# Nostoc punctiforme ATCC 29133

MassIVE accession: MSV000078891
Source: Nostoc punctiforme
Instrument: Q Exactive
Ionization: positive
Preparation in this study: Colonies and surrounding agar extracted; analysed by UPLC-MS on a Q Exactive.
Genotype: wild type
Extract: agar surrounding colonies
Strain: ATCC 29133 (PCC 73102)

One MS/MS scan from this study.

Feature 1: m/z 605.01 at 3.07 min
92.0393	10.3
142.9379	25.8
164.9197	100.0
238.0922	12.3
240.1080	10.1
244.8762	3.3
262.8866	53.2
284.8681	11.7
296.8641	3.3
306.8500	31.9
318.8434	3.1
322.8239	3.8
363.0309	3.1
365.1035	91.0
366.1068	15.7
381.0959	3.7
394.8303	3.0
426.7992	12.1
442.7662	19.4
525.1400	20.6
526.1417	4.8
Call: Reads as inorganic or metal-containing ion.
